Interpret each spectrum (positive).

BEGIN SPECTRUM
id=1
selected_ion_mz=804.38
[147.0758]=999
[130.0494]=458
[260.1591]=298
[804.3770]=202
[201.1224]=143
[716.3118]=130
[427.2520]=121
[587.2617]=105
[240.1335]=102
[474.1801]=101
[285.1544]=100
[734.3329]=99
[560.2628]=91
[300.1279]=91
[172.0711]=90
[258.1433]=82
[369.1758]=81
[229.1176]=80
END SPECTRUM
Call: Small ions: 172.0711 C6H10N3O3+, 147.0758 C5H11N2O3+, 130.0494 C5H8NO3+. Formula: undetermined. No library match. Retention 9.4 min.

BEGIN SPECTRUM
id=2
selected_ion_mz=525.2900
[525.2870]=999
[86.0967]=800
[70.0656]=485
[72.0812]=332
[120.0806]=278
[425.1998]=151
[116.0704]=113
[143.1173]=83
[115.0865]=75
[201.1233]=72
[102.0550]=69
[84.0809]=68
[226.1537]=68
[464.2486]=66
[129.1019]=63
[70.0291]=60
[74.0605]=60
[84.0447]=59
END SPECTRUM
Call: Small ions: 120.0806 C8H10N+, 116.0704 C5H10NO2+, 115.0865 C5H11N2O+, 102.0550 C4H8NO2+, 86.0967 C5H12N+, 84.0809 C5H10N+, 84.0447 C4H6NO+, 74.0605 C3H8NO+, 72.0812 C4H10N+, 70.0656 C4H8N+, 70.0291 C3H4NO+. Formula: undetermined. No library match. Retention 9.8 min.

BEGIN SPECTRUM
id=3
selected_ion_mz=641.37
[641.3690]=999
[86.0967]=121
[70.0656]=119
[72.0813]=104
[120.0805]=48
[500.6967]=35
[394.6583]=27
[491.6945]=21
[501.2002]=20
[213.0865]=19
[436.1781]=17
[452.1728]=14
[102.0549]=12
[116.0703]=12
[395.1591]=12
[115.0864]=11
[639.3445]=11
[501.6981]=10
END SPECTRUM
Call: Small ions: 120.0805 C8H10N+, 116.0703 C5H10NO2+, 115.0864 C5H11N2O+, 102.0549 C4H8NO2+, 86.0967 C5H12N+, 72.0813 C4H10N+, 70.0656 C4H8N+. Formula: undetermined. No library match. Retention 10.6 min.

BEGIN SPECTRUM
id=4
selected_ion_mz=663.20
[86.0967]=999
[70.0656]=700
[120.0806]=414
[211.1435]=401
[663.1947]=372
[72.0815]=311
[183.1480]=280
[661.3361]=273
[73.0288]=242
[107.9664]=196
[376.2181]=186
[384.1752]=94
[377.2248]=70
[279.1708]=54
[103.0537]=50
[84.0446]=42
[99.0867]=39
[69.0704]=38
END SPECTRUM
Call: Small ions: 120.0806 C8H10N+, 86.0967 C5H12N+, 73.0288 C3H5O2+, 72.0815 C4H10N+, 70.0656 C4H8N+. Formula: undetermined. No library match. Retention 12.4 min.

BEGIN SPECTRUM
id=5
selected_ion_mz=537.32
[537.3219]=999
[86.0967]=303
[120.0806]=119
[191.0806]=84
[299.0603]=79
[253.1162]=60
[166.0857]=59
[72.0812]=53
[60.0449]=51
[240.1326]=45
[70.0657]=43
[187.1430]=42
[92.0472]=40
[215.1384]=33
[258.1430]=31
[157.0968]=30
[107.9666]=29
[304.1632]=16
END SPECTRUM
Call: Small ions: 120.0806 C8H10N+, 86.0967 C5H12N+, 72.0812 C4H10N+, 70.0657 C4H8N+, 60.0449 C2H6NO+. Formula: undetermined. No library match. Retention 12.0 min.

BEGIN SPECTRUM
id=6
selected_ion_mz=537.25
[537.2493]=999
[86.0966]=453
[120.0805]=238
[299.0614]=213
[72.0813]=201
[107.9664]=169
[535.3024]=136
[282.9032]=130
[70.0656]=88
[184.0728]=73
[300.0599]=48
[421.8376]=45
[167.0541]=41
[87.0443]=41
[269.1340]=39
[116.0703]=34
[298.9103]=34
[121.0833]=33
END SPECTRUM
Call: Small ions: 120.0805 C8H10N+, 116.0703 C5H10NO2+, 87.0443 C4H7O2+, 86.0966 C5H12N+, 72.0813 C4H10N+, 70.0656 C4H8N+. Formula: undetermined. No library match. Retention 12.2 min.

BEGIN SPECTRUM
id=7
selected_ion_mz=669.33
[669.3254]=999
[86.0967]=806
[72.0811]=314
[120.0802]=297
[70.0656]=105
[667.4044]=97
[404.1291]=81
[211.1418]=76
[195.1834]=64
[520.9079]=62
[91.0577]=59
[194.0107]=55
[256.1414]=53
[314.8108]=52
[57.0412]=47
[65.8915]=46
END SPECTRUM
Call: Small ions: 120.0802 C8H10N+, 86.0967 C5H12N+, 72.0811 C4H10N+, 70.0656 C4H8N+. Formula: undetermined. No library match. Retention 12.6 min.

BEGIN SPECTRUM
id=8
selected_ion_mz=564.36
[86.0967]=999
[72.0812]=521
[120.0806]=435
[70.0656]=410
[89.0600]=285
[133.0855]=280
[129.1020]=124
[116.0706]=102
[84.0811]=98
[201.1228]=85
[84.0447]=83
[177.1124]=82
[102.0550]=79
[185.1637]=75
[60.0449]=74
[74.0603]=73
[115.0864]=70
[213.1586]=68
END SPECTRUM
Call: Small ions: 129.1020 C6H13N2O+, 120.0806 C8H10N+, 116.0706 C5H10NO2+, 115.0864 C5H11N2O+, 102.0550 C4H8NO2+, 89.0600 C4H9O2+, 86.0967 C5H12N+, 84.0811 C5H10N+, 84.0447 C4H6NO+, 74.0603 C3H8NO+, 72.0812 C4H10N+, 70.0656 C4H8N+, 60.0449 C2H6NO+. Formula: undetermined. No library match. Retention 9.7 min.

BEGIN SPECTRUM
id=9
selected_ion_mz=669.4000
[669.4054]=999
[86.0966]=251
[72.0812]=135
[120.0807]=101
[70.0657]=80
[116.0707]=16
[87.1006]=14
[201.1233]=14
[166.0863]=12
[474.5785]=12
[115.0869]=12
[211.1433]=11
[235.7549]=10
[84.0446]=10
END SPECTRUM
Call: Small ions: 120.0807 C8H10N+, 116.0707 C5H10NO2+, 86.0966 C5H12N+, 72.0812 C4H10N+, 70.0657 C4H8N+. Formula: undetermined. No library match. Retention 12.0 min.

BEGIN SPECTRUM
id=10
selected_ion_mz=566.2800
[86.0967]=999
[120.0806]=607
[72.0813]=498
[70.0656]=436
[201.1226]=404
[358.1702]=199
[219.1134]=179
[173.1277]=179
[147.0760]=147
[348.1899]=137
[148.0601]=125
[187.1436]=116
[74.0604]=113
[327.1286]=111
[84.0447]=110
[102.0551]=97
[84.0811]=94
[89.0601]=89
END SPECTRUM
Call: Small ions: 147.0760 C5H11N2O3+, 120.0806 C8H10N+, 102.0551 C4H8NO2+, 89.0601 C4H9O2+, 86.0967 C5H12N+, 84.0811 C5H10N+, 84.0447 C4H6NO+, 74.0604 C3H8NO+, 72.0813 C4H10N+, 70.0656 C4H8N+. Formula: undetermined. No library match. Retention 9.6 min.

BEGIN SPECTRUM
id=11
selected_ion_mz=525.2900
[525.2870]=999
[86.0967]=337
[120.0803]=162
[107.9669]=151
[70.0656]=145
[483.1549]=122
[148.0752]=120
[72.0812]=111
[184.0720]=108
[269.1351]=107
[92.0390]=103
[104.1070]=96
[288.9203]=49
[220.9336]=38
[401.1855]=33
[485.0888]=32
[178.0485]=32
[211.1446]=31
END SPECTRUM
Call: Small ions: 120.0803 C8H10N+, 104.1070 C5H14NO+, 86.0967 C5H12N+, 72.0812 C4H10N+, 70.0656 C4H8N+. Formula: undetermined. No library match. Retention 12.3 min.

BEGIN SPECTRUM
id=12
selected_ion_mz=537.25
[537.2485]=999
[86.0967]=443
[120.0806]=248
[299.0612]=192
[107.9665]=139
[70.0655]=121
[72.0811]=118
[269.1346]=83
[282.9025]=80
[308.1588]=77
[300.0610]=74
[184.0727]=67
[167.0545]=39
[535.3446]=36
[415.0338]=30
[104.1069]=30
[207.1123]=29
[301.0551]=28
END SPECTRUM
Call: Small ions: 120.0806 C8H10N+, 104.1069 C5H14NO+, 86.0967 C5H12N+, 72.0811 C4H10N+, 70.0655 C4H8N+. Formula: undetermined. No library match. Retention 12.4 min.

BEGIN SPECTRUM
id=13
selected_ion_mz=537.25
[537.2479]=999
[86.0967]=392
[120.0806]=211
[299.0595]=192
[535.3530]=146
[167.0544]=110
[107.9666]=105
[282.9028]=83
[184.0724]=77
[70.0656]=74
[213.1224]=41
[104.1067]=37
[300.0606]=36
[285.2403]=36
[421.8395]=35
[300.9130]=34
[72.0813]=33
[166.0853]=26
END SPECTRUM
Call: Small ions: 120.0806 C8H10N+, 104.1067 C5H14NO+, 86.0967 C5H12N+, 72.0813 C4H10N+, 70.0656 C4H8N+. Formula: undetermined. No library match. Retention 12.5 min.

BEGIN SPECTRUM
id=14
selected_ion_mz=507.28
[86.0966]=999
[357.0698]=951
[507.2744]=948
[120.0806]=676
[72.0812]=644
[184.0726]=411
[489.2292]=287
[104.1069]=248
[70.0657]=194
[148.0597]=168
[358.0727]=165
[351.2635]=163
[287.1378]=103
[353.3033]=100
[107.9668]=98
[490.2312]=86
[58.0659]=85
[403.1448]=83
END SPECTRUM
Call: Small ions: 120.0806 C8H10N+, 104.1069 C5H14NO+, 86.0966 C5H12N+, 72.0812 C4H10N+, 70.0657 C4H8N+. Formula: undetermined. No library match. Retention 12.3 min.

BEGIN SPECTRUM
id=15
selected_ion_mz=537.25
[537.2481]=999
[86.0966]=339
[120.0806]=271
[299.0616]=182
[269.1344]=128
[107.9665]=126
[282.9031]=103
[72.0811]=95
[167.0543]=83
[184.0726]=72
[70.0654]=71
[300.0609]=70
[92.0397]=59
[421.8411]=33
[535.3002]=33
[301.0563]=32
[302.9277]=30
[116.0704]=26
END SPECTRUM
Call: Small ions: 120.0806 C8H10N+, 116.0704 C5H10NO2+, 86.0966 C5H12N+, 72.0811 C4H10N+, 70.0654 C4H8N+. Formula: undetermined. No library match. Retention 12.3 min.

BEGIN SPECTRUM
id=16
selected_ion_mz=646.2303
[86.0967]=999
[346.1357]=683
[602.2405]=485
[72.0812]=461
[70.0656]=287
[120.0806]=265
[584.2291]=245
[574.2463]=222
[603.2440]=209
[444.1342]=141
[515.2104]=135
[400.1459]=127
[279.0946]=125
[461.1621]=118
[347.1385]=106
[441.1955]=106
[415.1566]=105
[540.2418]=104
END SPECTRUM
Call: Small ions: 120.0806 C8H10N+, 86.0967 C5H12N+, 72.0812 C4H10N+, 70.0656 C4H8N+. Formula: undetermined. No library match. Retention 10.5 min.

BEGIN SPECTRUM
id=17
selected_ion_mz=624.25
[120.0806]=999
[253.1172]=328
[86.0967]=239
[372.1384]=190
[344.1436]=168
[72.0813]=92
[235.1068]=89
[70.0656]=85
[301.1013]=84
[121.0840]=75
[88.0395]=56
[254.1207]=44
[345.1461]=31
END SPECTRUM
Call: Small ions: 120.0806 C8H10N+, 88.0395 C3H6NO2+, 86.0967 C5H12N+, 72.0813 C4H10N+, 70.0656 C4H8N+. Formula: undetermined. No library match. Retention 10.4 min.

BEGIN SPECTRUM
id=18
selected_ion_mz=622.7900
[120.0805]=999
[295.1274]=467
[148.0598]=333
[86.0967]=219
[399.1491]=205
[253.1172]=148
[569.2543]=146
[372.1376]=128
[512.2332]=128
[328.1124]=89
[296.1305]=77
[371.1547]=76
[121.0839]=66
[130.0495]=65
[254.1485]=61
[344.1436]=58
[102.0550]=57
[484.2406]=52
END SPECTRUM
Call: Small ions: 130.0495 C5H8NO3+, 120.0805 C8H10N+, 102.0550 C4H8NO2+, 86.0967 C5H12N+. Formula: undetermined. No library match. Retention 10.6 min.

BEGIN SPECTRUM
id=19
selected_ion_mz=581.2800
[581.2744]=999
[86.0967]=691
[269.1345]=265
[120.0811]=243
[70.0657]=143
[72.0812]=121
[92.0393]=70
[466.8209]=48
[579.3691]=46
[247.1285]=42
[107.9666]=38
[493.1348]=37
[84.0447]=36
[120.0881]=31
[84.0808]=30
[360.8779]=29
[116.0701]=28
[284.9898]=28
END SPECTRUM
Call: Small ions: 120.0811 C8H10N+, 86.0967 C5H12N+, 84.0447 C4H6NO+, 72.0812 C4H10N+, 70.0657 C4H8N+. Formula: undetermined. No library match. Retention 12.3 min.

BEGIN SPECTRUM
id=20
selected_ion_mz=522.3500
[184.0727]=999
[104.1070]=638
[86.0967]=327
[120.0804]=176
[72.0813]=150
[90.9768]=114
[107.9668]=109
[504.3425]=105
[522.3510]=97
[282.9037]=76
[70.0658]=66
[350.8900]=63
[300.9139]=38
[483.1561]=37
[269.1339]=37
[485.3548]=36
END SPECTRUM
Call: Small ions: 120.0804 C8H10N+, 104.1070 C5H14NO+, 86.0967 C5H12N+, 72.0813 C4H10N+, 70.0658 C4H8N+. Formula: undetermined. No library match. Retention 12.4 min.

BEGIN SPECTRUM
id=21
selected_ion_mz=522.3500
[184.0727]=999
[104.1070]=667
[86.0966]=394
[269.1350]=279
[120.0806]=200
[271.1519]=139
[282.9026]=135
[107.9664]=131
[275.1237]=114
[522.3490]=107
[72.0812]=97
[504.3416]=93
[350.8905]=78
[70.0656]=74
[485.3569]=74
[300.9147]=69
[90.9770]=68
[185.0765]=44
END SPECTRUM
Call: Small ions: 120.0806 C8H10N+, 104.1070 C5H14NO+, 86.0966 C5H12N+, 72.0812 C4H10N+, 70.0656 C4H8N+. Formula: undetermined. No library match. Retention 12.5 min.

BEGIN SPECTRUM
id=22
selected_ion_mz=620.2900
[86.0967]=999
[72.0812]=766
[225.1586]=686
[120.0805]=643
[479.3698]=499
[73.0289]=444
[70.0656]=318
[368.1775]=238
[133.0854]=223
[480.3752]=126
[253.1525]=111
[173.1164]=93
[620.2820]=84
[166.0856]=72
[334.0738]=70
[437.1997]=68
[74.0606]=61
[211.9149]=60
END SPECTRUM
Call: Small ions: 120.0805 C8H10N+, 86.0967 C5H12N+, 74.0606 C3H8NO+, 73.0289 C3H5O2+, 72.0812 C4H10N+, 70.0656 C4H8N+. Formula: undetermined. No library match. Retention 12.4 min.

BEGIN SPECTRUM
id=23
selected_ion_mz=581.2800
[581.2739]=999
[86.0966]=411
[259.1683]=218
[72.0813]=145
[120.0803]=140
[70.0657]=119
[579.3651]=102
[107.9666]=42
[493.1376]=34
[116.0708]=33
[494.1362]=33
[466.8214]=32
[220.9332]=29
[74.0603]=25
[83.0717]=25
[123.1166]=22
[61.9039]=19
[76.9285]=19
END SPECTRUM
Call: Small ions: 123.1166 C9H15+, 120.0803 C8H10N+, 116.0708 C5H10NO2+, 86.0966 C5H12N+, 74.0603 C3H8NO+, 72.0813 C4H10N+, 70.0657 C4H8N+. Formula: undetermined. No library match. Retention 12.5 min.

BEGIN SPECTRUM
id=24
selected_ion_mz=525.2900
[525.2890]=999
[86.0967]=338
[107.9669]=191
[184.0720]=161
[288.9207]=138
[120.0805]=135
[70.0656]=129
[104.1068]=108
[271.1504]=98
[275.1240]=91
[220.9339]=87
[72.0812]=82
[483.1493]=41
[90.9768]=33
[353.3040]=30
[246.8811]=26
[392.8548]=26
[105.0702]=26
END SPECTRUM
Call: Small ions: 120.0805 C8H10N+, 105.0702 C8H9+, 104.1068 C5H14NO+, 86.0967 C5H12N+, 72.0812 C4H10N+, 70.0656 C4H8N+. Formula: undetermined. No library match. Retention 12.5 min.

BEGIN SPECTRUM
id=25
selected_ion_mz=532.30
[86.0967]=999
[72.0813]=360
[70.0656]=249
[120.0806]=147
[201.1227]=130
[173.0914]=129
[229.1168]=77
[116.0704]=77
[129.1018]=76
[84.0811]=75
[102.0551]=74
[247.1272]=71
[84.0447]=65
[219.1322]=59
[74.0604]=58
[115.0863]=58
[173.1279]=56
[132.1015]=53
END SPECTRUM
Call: Small ions: 173.0914 C7H13N2O3+, 120.0806 C8H10N+, 116.0704 C5H10NO2+, 115.0863 C5H11N2O+, 102.0551 C4H8NO2+, 86.0967 C5H12N+, 84.0811 C5H10N+, 84.0447 C4H6NO+, 74.0604 C3H8NO+, 72.0813 C4H10N+, 70.0656 C4H8N+. Formula: undetermined. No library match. Retention 9.4 min.

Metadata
Organism or sample type: Nostoc punctiforme
Acquired on: Q Exactive
Preparation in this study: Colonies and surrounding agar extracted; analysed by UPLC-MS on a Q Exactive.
Sample: genotype: pks2 knockout; strain: ATCC 29133 (PCC 73102); extract: agar surrounding colonies
Study: Nostoc punctiforme ATCC 29133
MassIVE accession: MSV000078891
